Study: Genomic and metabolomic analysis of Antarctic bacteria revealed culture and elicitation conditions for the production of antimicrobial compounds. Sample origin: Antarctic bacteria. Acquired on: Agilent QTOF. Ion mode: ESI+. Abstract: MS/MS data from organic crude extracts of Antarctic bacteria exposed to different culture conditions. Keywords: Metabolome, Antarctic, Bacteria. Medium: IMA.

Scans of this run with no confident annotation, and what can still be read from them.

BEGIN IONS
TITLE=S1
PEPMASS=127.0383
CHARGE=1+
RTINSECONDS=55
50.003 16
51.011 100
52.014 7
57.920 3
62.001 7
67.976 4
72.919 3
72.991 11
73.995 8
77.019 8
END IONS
Tentative composition C6H7O3+. Much of the strong signal is not assigned to this ion.

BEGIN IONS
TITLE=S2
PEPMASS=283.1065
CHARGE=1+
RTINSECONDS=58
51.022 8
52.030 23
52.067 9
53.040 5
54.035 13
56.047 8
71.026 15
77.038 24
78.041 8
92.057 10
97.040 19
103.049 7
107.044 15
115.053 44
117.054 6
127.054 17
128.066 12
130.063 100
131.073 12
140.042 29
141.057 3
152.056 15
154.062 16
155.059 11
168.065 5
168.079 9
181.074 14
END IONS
Likely formula C16H14N2O3 ([M+H]+, ion C16H15N2O3+). Class: Harmala alkaloids. A better scan would help confirm this.
Peak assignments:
- 51.022 C4H3+
- 53.040 C4H5+
- 77.038 C6H5+
- 97.040 C4H5N2O+
- 103.049 C3H7N2O2+
- 107.044 C2H7N2O3+
- 115.053 C9H7+
- 117.054 C5H9O3+
- 127.054 C10H7+
- 155.059 C10H7N2+
- 168.065 C8H10NO3+
- 168.079 C12H10N+
- 181.074 C12H9N2+

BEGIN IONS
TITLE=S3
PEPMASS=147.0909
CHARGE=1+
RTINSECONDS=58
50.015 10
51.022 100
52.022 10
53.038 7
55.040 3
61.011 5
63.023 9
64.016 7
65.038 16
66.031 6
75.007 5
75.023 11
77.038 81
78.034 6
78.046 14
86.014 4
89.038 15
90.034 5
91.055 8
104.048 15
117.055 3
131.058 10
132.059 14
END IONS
[M+H]+ of C9H10N2, probably Dimethylbenzimidazole, Cc1cc2nc[nH]c2cc1C.
Peak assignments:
- 51.022 C4H3+ (loss of C5H8N2)
- 53.038 C4H5+ (loss of C5H6N2)
- 63.023 C5H3+ (loss of C4H8N2)
- 65.038 C5H5+ (loss of C4H6N2)
- 77.038 C6H5+ phenyl
- 78.034 C5H4N+ (loss of C4H7N)
- 89.038 C7H5+ (loss of C2H6N2)
- 90.034 C6H4N+ (loss of C3H7N)
- 91.055 C7H7+ (loss of C2H4N2)
- 104.048 C7H6N+ (loss of C2H5N)
Candidates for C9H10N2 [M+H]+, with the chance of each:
- 0.70 Dimethylbenzimidazole, Cc1cc2nc[nH]c2cc1C
- 0.30 something else

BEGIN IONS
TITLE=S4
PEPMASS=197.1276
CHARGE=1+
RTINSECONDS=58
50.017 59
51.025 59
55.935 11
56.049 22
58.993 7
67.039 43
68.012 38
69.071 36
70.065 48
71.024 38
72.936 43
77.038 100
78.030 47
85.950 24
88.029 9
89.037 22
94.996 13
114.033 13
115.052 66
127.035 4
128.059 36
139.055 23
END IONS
Tentative composition C10H17N2O2+. A better scan would help confirm this. Much of the strong signal is not assigned to this ion.

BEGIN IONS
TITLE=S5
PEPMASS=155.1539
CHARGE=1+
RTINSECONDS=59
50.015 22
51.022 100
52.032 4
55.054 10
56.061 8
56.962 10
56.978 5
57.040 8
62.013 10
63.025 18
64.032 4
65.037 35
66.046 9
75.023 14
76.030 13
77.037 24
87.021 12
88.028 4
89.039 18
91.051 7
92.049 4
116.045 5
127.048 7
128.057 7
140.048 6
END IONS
Composition C9H19N2+; not identified further. A better scan would help confirm this.
Peak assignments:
- 51.022 C4H3+
- 55.054 C4H7+
- 65.037 C5H5+ (loss of C4H14N2)
- 77.037 C6H5+ (loss of C3H14N2)

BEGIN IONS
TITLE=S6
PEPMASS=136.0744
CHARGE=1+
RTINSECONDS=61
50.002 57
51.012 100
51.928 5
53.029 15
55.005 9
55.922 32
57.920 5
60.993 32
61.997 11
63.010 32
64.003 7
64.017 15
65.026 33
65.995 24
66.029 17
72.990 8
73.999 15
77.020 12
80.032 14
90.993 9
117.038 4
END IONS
Tentative composition C8H10NO+. A better scan would help confirm this. Much of the strong signal is not assigned to this ion.

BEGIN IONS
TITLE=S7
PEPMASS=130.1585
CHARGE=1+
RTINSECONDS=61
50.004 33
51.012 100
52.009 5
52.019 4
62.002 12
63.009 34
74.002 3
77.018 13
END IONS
Tentative composition C8H20N+.

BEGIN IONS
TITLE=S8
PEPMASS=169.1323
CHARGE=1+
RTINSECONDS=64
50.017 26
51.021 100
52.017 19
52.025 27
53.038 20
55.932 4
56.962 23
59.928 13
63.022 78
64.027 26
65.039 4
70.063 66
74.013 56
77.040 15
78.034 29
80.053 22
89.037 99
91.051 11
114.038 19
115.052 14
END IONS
Tentative composition C9H17N2O+. This ion alone may not settle the call.
Peak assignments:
- 51.021 C4H3+
- 52.017 C3H2N+
- 53.038 C4H5+
- 63.022 C5H3+
- 65.039 C5H5+
- 77.040 C6H5+ (loss of C3H12N2O)
- 78.034 C5H4N+ (loss of C4H13NO)
- 89.037 C7H5+ (loss of C2H12N2O)

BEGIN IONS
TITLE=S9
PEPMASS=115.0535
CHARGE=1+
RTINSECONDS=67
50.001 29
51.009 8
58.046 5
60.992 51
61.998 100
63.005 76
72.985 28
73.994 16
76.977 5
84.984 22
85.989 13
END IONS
Tentative composition C9H7+. Possibly formed in the source. Much of the strong signal is not assigned to this ion.

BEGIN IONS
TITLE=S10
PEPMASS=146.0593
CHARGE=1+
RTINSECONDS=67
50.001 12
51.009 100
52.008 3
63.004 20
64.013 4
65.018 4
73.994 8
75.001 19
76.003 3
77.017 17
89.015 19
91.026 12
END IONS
Tentative composition C9H8NO+.

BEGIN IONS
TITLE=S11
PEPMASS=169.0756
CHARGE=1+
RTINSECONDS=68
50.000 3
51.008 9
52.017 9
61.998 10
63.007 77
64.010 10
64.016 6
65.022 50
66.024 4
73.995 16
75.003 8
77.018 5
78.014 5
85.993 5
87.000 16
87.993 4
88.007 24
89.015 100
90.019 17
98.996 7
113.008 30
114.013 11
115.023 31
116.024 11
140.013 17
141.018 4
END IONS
Composition C11H9N2+; not identified further. A better scan would help confirm this. Much of the strong signal is not assigned to this ion.

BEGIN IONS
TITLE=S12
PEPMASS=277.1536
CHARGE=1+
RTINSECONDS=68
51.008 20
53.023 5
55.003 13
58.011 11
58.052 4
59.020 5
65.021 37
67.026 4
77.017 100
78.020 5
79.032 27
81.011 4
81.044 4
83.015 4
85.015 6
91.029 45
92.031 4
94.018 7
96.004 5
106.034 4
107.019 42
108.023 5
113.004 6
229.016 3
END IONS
Composition C15H21N2O3+; not identified further. A better scan would help confirm this. Much of the strong signal is not assigned to this ion.

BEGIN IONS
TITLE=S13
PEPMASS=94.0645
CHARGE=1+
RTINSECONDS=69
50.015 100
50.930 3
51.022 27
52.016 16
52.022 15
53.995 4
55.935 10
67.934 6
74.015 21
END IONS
Composition C6H8N+; not identified further. A better scan would help confirm this.
Peak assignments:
- 51.022 C4H3+ (loss of C2H5N)

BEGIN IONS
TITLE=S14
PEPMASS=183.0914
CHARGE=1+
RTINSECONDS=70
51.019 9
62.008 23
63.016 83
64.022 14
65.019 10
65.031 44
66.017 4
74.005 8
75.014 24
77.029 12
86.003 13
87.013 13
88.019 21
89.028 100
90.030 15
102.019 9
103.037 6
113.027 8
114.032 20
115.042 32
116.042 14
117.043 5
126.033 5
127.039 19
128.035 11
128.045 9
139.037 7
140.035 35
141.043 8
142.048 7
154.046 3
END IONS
Tentative composition C12H11N2+. A better scan would help confirm this. Much of the strong signal is not assigned to this ion.

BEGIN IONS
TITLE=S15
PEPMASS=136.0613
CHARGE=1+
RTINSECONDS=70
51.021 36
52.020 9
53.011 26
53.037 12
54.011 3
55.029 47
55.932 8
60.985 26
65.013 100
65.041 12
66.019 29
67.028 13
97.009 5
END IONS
Composition C5H6N5+; not identified further. A better scan would help confirm this.
Peak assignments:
- 52.020 C3H2N+ (loss of C2H4N4)
- 55.029 C2H3N2+ (loss of C3H3N3)
- 65.013 C3HN2+ (loss of C2H5N3)
- 67.028 C3H3N2+ (loss of C2H3N3)

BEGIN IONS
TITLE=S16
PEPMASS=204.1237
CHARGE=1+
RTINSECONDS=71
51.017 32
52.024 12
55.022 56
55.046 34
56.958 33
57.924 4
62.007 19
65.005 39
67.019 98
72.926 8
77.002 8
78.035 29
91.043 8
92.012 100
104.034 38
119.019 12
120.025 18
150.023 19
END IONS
Tentative composition C10H14N5+. A better scan would help confirm this. Much of the strong signal is not assigned to this ion.
